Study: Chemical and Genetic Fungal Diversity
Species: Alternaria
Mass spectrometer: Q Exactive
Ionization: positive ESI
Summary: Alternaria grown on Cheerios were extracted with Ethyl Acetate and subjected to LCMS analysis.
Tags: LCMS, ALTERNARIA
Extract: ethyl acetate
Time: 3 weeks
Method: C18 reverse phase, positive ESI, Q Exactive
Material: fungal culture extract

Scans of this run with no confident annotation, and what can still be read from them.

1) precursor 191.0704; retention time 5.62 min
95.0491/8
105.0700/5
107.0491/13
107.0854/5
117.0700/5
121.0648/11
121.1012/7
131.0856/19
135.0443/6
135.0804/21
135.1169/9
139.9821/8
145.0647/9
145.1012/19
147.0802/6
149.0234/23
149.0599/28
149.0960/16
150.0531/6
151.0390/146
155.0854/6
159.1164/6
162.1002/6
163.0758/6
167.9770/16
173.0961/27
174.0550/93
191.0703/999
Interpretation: Tentative composition C11H11O3+.
Assigned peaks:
- m/z 95.0491 C6H7O+ loss of C5H4O2
- m/z 107.0491 C7H7O+ loss of C4H4O2
- m/z 121.0648 C8H9O+ loss of C3H2O2
- m/z 135.0443 C8H7O2+ loss of C3H4O
- m/z 135.0804 C9H11O+ loss of C2O2
- m/z 145.0647 C10H9O+ loss of CH2O2
- m/z 149.0234 C8H5O3+ loss of C3H6
- m/z 149.0599 C9H9O2+ loss of C2H2O
- m/z 151.0390 C8H7O3+ loss of C3H4
- m/z 163.0758 C10H11O2+ loss of CO
- m/z 191.0703 C11H11O3+ (precursor)

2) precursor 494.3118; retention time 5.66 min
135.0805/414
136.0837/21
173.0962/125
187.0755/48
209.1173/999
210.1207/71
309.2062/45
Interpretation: Likely CCCCOCCOCC(O)COc1ccc(C(C)(C)c2ccc(OCC(O)CO)cc2)cc1 (C27H40O7, [M+NH4]+). Class: Benzene and substituted derivatives.
Assigned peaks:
- m/z 135.0805 C9H11O+
- m/z 173.0962 C12H13O+
- m/z 187.0755 C12H11O2+
- m/z 209.1173 C12H17O3+ (*C(C)(C)c1ccc(OCC(O)CO)cc1)
- m/z 309.2062 C18H29O4+ loss of C9H15NO3
Structure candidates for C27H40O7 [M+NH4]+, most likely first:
- CCCCOCCOCC(O)COc1ccc(C(C)(C)c2ccc(OCC(O)CO)cc2)cc1 (0.78)
- other (0.22)

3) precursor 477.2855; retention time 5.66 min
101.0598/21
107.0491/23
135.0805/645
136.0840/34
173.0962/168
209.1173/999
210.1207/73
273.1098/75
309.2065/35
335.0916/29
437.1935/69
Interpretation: Likely CCCCOCCOCC(O)COc1ccc(C(C)(C)c2ccc(OCC(O)CO)cc2)cc1 (C27H40O7, [M+H]+).
Assigned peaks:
- m/z 135.0805 C9H11O+
- m/z 173.0962 C12H13O+
- m/z 209.1173 C12H17O3+ (*C(C)(C)c1ccc(OCC(O)CO)cc1)
Structure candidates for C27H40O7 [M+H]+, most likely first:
- CCCCOCCOCC(O)COc1ccc(C(C)(C)c2ccc(OCC(O)CO)cc2)cc1 (0.74)
- other (0.26)
